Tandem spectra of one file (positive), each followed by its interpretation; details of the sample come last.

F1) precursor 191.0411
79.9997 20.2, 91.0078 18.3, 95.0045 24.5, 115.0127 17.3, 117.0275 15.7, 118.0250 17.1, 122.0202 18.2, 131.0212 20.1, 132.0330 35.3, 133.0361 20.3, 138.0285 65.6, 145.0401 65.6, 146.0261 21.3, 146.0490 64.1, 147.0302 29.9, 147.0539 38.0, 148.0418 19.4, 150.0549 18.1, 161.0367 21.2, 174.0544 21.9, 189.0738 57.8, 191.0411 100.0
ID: Likely calcium adduct ion: CaC6H15O2S+. Estimated probability 0.55. Eluted at 226 s.

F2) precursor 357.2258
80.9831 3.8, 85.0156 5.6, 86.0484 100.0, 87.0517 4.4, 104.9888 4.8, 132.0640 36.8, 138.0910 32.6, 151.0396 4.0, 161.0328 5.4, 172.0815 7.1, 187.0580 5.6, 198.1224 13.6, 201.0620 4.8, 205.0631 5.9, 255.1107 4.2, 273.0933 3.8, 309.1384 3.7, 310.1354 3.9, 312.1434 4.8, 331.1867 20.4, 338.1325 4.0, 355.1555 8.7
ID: Unassigned. Eluted at 264 s.

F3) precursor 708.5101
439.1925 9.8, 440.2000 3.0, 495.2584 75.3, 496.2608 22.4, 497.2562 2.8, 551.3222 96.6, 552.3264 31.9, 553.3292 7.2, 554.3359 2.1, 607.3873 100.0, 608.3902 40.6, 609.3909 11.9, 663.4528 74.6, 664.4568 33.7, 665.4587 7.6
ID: Mass differences fit C2H7N to 663.4528. Candidate ion formulas, none certain: C40H70NO9+, score 0.12. Eluted at 499 s.

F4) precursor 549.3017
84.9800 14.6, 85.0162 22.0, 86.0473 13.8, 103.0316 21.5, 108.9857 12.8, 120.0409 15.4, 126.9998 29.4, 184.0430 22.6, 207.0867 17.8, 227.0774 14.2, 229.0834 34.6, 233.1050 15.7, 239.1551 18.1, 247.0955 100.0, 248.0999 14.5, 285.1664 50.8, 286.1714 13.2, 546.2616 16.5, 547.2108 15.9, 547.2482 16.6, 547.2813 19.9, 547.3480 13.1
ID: Candidate ion formulas, none certain: C29H45N2O6S+, score 0.08. Eluted at 223 s.

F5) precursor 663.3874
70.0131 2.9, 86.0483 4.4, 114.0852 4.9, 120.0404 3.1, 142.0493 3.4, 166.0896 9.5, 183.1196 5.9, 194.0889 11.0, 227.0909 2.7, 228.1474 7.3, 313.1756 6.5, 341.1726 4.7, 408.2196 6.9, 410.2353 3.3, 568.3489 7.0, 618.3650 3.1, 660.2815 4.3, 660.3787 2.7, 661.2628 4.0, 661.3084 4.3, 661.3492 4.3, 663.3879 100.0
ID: Mass differences fit CH3NO to 618.3650. Low-mass fragments fit 142.0493 C6H8NO3+. Eluted at 213 s.

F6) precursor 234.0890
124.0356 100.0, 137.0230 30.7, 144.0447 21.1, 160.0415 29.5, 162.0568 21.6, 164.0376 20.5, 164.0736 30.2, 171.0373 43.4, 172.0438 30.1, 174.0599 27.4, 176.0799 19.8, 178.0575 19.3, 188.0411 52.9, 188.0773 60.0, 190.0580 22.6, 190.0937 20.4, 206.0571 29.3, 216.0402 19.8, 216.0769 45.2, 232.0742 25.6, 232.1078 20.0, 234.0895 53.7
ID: Mass differences fit H2O to 216.0769, C2H4 to 206.0571. Eluted at 206 s.

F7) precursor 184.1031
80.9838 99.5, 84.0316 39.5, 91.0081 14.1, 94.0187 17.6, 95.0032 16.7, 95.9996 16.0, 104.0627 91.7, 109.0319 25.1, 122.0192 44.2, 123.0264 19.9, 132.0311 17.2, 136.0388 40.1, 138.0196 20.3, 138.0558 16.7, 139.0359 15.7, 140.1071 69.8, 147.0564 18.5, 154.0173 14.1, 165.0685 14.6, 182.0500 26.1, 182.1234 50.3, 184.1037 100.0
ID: No annotation. Eluted at 54 s.

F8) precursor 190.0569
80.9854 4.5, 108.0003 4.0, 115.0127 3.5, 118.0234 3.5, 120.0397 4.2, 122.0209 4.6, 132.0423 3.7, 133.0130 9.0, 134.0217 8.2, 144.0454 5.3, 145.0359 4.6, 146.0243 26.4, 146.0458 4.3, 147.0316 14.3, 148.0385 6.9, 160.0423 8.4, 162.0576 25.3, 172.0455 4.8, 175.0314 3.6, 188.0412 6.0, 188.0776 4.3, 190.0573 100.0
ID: Mass differences fit H2O to 172.0455, CH3NO to 145.0359. Eluted at 69 s.

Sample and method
Listed for the study as a whole: Paenibacillus peoriae KCTC 3763, Pseudomonas fluorescens
MS platform: impact HD
Study design: Bacterial strains (Paenibacillus peoriae, Pseudomonas fluorescens and an unknown Paenibacillus) were grown on ground coffee and sampled over a time course of 0 to 7 days. Coffee without inoculum serves as a matrix control.
This injection: material: ground coffee culture extract; extract: 50% methanol in water; time: day 7
Data set: Paenibacillus and Pseudomonas | coffee culture | MS POS
